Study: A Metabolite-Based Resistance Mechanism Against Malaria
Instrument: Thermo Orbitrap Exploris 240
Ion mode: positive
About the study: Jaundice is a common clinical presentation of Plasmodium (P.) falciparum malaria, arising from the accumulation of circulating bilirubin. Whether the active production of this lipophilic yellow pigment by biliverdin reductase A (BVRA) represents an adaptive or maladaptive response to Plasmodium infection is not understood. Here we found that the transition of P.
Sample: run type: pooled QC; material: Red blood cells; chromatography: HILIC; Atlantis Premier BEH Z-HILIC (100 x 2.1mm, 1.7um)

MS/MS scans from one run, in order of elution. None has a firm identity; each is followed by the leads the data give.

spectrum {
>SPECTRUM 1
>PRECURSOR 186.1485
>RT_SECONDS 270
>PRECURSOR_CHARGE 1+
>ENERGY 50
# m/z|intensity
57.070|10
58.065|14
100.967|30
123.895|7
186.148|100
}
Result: Ion C10H20NO2+, likely [M+H]+ of C10H19NO2; structure open.

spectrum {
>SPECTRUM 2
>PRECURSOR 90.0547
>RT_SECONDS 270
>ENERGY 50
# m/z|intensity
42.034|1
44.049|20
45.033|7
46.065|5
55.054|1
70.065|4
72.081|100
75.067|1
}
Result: Ion C3H8NO2+, likely [M+H]+ of C3H7NO2; structure open. The spectrum may be mixed.

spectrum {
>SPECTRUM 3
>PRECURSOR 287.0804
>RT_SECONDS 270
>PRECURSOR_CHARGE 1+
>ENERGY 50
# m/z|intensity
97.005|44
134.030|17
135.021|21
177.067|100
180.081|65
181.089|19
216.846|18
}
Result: Tentatively CCC1(COP(C)(=O)OC)COP(C)(=O)OC1 (C9H20O6P2, [M+H]+). This scan alone may not settle the call. Estimated probability 0.56.
Candidates for C9H20O6P2 [M+H]+, with the chance of each: 56% CCC1(COP(C)(=O)OC)COP(C)(=O)OC1; 44% something else
Peak formulas, by exact mass: 177.067 = C7H14O3P+ loss of C2H7O3P; 135.021 = C4H8O3P+ loss of C5H13O3P; 97.005 = CH6O3P+ loss of C8H15O3P

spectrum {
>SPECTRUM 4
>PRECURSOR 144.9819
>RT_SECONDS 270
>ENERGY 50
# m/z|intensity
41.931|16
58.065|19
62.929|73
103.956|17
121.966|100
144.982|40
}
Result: Likely inorganic or metal-containing ion. Estimated probability 0.65.

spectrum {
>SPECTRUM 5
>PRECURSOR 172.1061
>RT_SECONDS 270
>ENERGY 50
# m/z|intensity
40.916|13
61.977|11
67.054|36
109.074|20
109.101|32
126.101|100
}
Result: Mass differences fit CH2O2 to 126.101. The spectrum may be mixed.

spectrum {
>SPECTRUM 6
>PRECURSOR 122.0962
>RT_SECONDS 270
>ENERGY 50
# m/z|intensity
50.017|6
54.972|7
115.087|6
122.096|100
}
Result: Tentative composition C8H12N+.

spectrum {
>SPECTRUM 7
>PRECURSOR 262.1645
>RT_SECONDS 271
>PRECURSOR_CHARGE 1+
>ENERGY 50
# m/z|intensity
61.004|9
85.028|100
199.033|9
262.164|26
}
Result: Tentative composition C12H24NO5+. Estimated probability 0.52.
Peak formulas, by exact mass: 262.164 = C12H24NO5+ precursor; 85.028 = C4H5O2+ loss of C8H19NO3

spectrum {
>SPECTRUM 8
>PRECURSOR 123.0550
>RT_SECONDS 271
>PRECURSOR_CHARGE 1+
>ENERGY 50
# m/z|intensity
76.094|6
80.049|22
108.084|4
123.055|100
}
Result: Ion C6H7N2O+, likely [M+H]+ of C6H6N2O; structure open. Estimated probability 0.84.
Candidates for C6H6N2O [M+H]+, with the chance of each: 43% Nicotinamide, NC(=O)c1cccnc1; 10% Isonicotinamide, NC(=O)c1ccncc1; 4% 4H-pyrrolo[1,2-e][1,2,5]oxadiazine, C1=NOc2cccn2C1; 43% something else
Peak formulas, by exact mass: 123.055 = C6H7N2O+ precursor; 80.049 = C5H6N+ loss of HNCO

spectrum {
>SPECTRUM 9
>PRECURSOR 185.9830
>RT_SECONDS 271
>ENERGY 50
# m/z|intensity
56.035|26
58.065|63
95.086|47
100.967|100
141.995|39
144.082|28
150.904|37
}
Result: Likely inorganic or metal-containing ion. This scan alone may not settle the call. Estimated probability 0.78. The spectrum may be mixed.

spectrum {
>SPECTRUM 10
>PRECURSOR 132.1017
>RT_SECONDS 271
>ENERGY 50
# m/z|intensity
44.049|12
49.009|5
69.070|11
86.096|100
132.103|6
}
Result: [M+H]+ of C6H13NO2; probably Leucine, CC(C)CC(N)C(=O)O or a near isomer. Class: Carboxylic acids and derivatives. Estimated probability 0.82.
Candidates for C6H13NO2 [M+H]+, with the chance of each: 82% Leucine, CC(C)CC(N)C(=O)O; 18% something else
Peak formulas, by exact mass: 132.103 = C6H14NO2+ precursor; 86.096 = C5H12N+ loss of CH2O2; 69.070 = C5H9+ loss of CH5NO2; 44.049 = C2H6N+ loss of C4H8O2

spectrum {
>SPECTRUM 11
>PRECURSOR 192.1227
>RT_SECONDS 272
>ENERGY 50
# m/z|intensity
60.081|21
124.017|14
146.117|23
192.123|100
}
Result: Ion C8H18NO4+, likely [M+H]+ of C8H17NO4; structure open. Class: Carboxylic acids and derivatives. Estimated probability 0.72.
Peak formulas, by exact mass: 192.123 = C8H18NO4+ precursor; 146.117 = C7H16NO2+ loss of CH2O2; 60.081 = C3H10N+ loss of C5H8O4

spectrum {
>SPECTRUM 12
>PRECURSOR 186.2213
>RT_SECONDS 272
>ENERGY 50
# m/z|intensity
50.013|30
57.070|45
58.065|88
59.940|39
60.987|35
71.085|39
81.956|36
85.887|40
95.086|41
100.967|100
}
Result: Ion formula C12H28N+; adduct and structure open. This scan alone may not settle the call. The spectrum may be mixed.

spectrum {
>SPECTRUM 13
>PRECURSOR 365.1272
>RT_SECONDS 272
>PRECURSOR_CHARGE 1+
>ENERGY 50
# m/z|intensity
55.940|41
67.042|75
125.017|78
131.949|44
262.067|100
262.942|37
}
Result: Ion formula C16H21N4O4S+; adduct and structure open. This scan alone may not settle the call.

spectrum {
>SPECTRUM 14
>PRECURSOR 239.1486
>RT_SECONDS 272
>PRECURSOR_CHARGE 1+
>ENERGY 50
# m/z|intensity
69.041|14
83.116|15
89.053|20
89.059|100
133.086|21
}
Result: Tentatively pentaethylene glycol, OCCOCCOCCOCCOCCO (C10H22O6, [M+H]+). Estimated probability 0.59.
Candidates for C10H22O6 [M+H]+, with the chance of each: 59% pentaethylene glycol, OCCOCCOCCOCCOCCO; 41% something else
Peak formulas, by exact mass: 133.086 = C6H13O3+ loss of C4H10O3; 89.059 = C4H9O2+ loss of C6H14O4

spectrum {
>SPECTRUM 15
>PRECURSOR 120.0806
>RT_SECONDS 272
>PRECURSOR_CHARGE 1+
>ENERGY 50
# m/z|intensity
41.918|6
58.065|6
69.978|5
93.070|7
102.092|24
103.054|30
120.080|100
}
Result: Ion formula C8H10N+; adduct and structure open. May be an in-source fragment.
